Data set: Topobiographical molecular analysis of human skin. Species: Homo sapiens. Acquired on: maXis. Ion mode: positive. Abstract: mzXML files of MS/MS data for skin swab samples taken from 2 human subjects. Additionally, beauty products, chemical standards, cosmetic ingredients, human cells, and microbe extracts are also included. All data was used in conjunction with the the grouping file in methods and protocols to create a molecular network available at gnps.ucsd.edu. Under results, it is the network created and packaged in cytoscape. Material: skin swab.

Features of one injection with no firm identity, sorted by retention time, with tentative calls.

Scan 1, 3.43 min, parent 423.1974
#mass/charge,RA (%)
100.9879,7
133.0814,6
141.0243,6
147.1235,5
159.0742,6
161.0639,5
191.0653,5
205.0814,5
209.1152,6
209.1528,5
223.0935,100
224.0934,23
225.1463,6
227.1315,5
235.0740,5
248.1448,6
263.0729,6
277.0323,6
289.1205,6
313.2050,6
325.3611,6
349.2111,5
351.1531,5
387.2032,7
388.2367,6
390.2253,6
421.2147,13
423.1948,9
Best ion formula, uncertain: C20H32NaO8+. This scan alone may not settle the call. Estimated probability 0.67.
Peak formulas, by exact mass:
- 100.9879: C3HO4+
- 191.0653: C9H12NaO3+
- 205.0814: C10H14NaO3+
- 209.1528: C13H21O2+
- 387.2032: C19H31O8+ (CHNa lost)
- 423.1948: C20H32NaO8+ (precursor)

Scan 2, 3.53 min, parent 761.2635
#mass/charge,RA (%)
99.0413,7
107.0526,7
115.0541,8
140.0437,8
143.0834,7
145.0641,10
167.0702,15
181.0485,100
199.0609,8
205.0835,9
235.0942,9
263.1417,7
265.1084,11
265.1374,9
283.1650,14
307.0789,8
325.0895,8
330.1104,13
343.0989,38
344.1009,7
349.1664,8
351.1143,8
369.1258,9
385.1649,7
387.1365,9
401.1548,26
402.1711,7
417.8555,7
C37H45O17+; most likely C37H44O17 as [M+H]+. No structure assigned. This scan alone may not settle the call. Estimated probability 0.83.
Candidates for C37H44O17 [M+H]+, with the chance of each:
- 0.17 COc1cc(C(=O)OCC2OC(Oc3c(OC)cc(C4OCC5C(c6cc(OC)c(O)c(OC)c6)OCC45)cc3OC)C(O)C(O)C2O)cc(OC)c1O (in silico)
- 0.83 none of these
Peak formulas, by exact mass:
- 115.0541: C9H7+
- 143.0834: C11H11+
- 145.0641: C10H9O+
- 167.0702: C9H11O3+
- 181.0485: C9H9O4+
- 199.0609: C9H11O5+
- 205.0835: C12H13O3+
- 235.0942: C13H15O4+
- 263.1417: C19H19O+
- 265.1084: C14H17O5+
- 283.1650: C19H23O2+
- 307.0789: C15H15O7+
- 325.0895: C15H17O8+
- 343.0989: C15H19O9+
- 349.1664: C19H25O6+
- 369.1258: C28H17O+
- 387.1365: C28H19O2+

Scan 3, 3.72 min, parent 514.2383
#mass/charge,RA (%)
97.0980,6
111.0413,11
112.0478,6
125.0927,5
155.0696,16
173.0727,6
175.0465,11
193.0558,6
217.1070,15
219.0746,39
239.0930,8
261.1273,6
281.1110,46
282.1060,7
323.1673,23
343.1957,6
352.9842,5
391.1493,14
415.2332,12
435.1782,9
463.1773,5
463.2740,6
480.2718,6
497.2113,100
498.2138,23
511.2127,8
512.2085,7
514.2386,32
C23H36N3O10+; most likely C23H32N2O10 as [M+NH4]+. No structure assigned. Estimated probability 0.79.
Peak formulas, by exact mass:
- 155.0696: C8H11O3+
- 217.1070: C10H17O5+
- 219.0746: C11H11N2O3+
- 261.1273: C19H17O+
- 281.1110: C13H17N2O5+
- 282.1060: C12H16N3O5+
- 323.1673: C14H27O8+
- 415.2332: C21H35O8+ (C2HN3O2 lost)
- 435.1782: C21H27N2O8+ (C2H9NO2 lost)
- 497.2113: C23H33N2O10+ (NH3 lost)
- 514.2386: C23H36N3O10+ (precursor)

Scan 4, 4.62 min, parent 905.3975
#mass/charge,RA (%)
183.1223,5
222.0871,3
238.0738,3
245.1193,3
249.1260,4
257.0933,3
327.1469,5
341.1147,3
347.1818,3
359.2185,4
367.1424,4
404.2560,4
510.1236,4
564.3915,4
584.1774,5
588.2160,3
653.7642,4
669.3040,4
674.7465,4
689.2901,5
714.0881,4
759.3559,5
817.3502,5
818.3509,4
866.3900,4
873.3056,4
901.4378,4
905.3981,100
C40H66NaO21+; most likely C40H66O21 as [M+Na]+. No structure assigned. Another ion of the same compound would help confirm this. Estimated probability 0.76.

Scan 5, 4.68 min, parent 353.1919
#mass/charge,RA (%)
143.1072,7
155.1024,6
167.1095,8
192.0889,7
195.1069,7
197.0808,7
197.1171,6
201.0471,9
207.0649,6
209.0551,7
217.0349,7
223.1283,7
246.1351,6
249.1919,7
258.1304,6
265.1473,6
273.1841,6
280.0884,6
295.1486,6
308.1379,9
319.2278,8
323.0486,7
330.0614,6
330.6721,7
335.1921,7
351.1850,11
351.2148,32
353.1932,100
Best ion formula, uncertain: C17H30NaO6+. Another ion of the same compound would help confirm this.

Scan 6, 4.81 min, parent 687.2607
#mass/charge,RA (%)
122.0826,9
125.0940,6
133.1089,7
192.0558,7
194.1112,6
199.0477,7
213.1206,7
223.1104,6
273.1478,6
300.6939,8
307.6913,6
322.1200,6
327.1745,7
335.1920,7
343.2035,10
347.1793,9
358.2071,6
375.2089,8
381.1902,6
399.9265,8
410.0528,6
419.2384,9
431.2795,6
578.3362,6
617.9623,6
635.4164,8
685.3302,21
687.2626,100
Ion formula C30H48KO15+; adduct and structure open. Another ion of the same compound would help confirm this.

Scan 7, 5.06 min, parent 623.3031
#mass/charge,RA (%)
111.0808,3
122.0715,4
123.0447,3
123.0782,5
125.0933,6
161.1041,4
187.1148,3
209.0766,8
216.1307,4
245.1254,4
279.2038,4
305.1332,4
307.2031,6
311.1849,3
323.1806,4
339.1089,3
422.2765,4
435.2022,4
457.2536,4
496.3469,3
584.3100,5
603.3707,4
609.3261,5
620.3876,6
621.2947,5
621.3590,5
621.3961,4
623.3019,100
Tentatively (AA-BD)3 cyclic, O=C1CCCCC(=O)OCCCCOC(=O)CCCCC(=O)OCCCCOC(=O)CCCCC(=O)OCCCCO1 or a related isomer (C30H48O12, [M+Na]+). Another ion of the same compound would help confirm this. Estimated probability 0.62.
Peak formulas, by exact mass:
- 111.0808: C7H11O+
- 123.0447: C7H7O2+
- 125.0933: C6H14NaO+
- 209.0766: C9H14NaO4+
- 311.1849: C17H27O5+
- 435.2022: C23H31O8+
- 623.3019: C30H48NaO12+ (precursor)

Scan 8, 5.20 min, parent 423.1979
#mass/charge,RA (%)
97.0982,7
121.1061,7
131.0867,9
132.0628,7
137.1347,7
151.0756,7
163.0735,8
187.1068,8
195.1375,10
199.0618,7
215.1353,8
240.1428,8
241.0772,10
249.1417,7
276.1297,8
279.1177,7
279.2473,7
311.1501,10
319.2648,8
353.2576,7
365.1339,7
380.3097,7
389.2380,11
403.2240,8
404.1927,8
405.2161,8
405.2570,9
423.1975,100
Best ion formula, uncertain: C20H32NaO8+. Another ion of the same compound would help confirm this.

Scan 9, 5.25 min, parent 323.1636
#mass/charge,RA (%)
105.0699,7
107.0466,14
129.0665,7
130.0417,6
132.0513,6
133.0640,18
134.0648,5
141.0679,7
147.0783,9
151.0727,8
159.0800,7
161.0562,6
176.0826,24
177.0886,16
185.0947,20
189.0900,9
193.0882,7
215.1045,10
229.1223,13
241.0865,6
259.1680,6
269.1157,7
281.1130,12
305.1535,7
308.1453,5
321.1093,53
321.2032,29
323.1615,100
Ion formula C21H23O3+; adduct and structure open. This scan alone may not settle the call. Estimated probability 0.91.
Peak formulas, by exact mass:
- 105.0699: C8H9+
- 133.0640: C9H9O+
- 141.0679: C11H9+
- 147.0783: C10H11O+
- 151.0727: C9H11O2+
- 159.0800: C11H11O+
- 177.0886: C11H13O2+
- 185.0947: C13H13O+
- 189.0900: C12H13O2+
- 215.1045: C14H15O2+
- 229.1223: C15H17O2+ (C6H6O lost)
- 241.0865: C15H13O3+ (C6H10 lost)
- 269.1157: C17H17O3+ (C4H6 lost)
- 281.1130: C18H17O3+ (C3H6 lost)
- 305.1535: C21H21O2+ (H2O lost)
- 323.1615: C21H23O3+ (precursor)

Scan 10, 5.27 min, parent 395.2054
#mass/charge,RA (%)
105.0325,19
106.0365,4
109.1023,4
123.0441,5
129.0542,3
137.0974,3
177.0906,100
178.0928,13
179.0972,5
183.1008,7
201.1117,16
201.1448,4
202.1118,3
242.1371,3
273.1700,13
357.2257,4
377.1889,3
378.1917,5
Best ion formula, uncertain: C21H31O7+. Estimated probability 0.69.
Peak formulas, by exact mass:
- 105.0325: C7H5O+
- 123.0441: C7H7O2+
- 177.0906: C11H13O2+
- 183.1008: C10H15O3+
- 201.1117: C10H17O4+
- 273.1700: C14H25O5+

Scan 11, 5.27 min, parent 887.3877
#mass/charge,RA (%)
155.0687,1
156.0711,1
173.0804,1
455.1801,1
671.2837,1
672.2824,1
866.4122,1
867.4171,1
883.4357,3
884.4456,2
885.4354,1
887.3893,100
Ion formula C40H64NaO20+; adduct and structure open. Another ion of the same compound would help confirm this.

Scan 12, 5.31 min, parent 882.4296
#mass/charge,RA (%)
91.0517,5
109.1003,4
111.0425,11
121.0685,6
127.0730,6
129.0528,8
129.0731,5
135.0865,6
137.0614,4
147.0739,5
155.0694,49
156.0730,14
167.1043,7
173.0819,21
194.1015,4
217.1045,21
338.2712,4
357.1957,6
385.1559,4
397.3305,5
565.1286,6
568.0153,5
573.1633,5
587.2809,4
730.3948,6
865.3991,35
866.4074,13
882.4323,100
Ion formula C40H68NO20+; adduct and structure open. This scan alone may not settle the call. Estimated probability 0.92.
Peak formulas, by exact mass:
- 109.1003: C8H13+
- 111.0425: C6H7O2+
- 127.0730: C7H11O2+
- 129.0528: C6H9O3+
- 155.0694: C8H11O3+
- 167.1043: C10H15O2+
- 194.1015: C7H16NO5+
- 217.1045: C10H17O5+
- 385.1559: C29H21O+
- 397.3305: C24H45O4+
- 573.1633: C21H33O18+
- 587.2809: C25H47O15+
- 730.3948: C36H60NO14+
- 865.3991: C40H65O20+ (NH3 lost)
- 882.4323: C40H68NO20+ (precursor)

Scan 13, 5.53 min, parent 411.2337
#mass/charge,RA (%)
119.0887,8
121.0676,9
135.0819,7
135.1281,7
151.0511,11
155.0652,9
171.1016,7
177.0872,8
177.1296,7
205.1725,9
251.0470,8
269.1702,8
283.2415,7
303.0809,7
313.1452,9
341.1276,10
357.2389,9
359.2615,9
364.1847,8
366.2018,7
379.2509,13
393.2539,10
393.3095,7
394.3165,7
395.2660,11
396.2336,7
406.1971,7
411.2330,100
Ion formula C20H36NaO7+; adduct and structure open. Another ion of the same compound would help confirm this.

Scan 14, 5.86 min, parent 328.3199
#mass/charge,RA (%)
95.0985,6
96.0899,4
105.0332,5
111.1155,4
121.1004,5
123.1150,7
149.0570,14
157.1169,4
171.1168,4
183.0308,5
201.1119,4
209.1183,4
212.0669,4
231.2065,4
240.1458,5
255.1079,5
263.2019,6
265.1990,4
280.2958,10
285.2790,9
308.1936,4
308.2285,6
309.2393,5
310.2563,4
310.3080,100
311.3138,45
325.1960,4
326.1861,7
Best ion formula, uncertain: C20H42NO2+. Estimated probability 0.84.
Candidates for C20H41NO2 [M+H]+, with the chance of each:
- 0.14 N,N-Dimethylsphingosine, CCCCCCCCCCCCCC=CC(O)C(CO)N(C)C
- 0.86 none of these
Peak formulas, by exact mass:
- 111.1155: C8H15+
- 121.1004: C9H13+
- 123.1150: C9H15+
- 280.2958: C19H38N+ (CH4O2 lost)
- 285.2790: C18H37O2+ (C2H5N lost)
- 310.3080: C20H40NO+ (H2O lost)

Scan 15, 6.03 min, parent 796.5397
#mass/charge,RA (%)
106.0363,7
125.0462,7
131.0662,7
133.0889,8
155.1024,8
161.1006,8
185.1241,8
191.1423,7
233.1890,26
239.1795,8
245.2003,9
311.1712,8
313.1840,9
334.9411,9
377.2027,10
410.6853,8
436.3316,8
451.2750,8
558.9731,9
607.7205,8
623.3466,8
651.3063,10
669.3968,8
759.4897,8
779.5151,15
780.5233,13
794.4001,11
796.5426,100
Best ion formula, uncertain: C40H78NO14+. The call may need more than this one scan. Estimated probability 0.54.
Peak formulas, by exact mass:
- 191.1423: C13H19O+
- 233.1890: C16H25O+
- 239.1795: C18H23+
- 313.1840: C13H29O8+
- 669.3968: C32H61O14+
- 779.5151: C40H75O14+ (NH3 lost)
- 796.5426: C40H78NO14+ (precursor)

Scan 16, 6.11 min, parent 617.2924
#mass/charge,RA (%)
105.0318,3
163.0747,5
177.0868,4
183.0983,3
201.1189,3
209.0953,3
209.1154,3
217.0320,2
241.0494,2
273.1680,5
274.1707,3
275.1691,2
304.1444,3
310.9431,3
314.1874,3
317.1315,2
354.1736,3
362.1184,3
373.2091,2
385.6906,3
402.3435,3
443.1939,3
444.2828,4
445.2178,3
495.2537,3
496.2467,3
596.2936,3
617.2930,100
C31H46NaO11+; most likely C31H46O11 as [M+Na]+. No structure assigned. Another ion of the same compound would help confirm this. Estimated probability 0.76.
Peak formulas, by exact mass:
- 163.0747: C10H11O2+
- 177.0868: C9H14NaO2+
- 183.0983: C8H16NaO3+
- 209.0953: C15H13O+
- 241.0494: C14H9O4+
- 443.1939: C21H31O10+
- 617.2930: C31H46NaO11+ (precursor)

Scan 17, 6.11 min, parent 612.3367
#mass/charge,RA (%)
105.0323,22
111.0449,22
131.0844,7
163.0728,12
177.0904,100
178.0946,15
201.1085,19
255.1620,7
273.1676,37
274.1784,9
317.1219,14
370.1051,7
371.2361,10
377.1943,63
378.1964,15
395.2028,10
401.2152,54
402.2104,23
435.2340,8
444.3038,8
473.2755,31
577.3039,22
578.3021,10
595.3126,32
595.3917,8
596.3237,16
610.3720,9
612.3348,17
Best ion formula, uncertain: C31H50NO11+. This scan alone may not settle the call. Estimated probability 0.81.
Peak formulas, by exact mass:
- 105.0323: C7H5O+
- 111.0449: C6H7O2+
- 131.0844: C10H11+
- 163.0728: C10H11O2+
- 177.0904: C11H13O2+
- 273.1676: C14H25O5+
- 274.1784: C17H24NO2+
- 317.1219: C14H21O8+
- 377.1943: C21H29O6+
- 395.2028: C21H31O7+
- 401.2152: C20H33O8+
- 402.2104: C19H32NO8+
- 435.2340: C24H35O7+
- 473.2755: C24H41O9+
- 577.3039: C31H45O10+ (H2O + NH3 lost)
- 595.3126: C31H47O11+ (NH3 lost)
- 612.3348: C31H50NO11+ (precursor)

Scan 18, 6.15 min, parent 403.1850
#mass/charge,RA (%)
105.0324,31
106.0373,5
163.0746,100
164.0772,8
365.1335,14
Best ion formula, uncertain: C21H27N2O6+. Estimated probability 0.73.
Peak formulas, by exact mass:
- 105.0324: C7H5O+
- 163.0746: C10H11O2+

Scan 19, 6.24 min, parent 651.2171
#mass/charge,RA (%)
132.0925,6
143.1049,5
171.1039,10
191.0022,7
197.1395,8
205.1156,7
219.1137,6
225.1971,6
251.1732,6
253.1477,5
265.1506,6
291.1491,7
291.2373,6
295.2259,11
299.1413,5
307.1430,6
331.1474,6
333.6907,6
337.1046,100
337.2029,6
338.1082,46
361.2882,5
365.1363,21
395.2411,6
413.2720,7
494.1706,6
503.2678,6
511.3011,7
Likely Diethylene glycol dibenzoate, O=C(OCCOCCOC(=O)c1ccccc1)c1ccccc1 (C18H18O5, [2M+Na]+). Another ion of the same compound would help confirm this. Estimated probability 0.73.
Peak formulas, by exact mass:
- 143.1049: C8H15O2+
- 191.0022: C2H7O10+
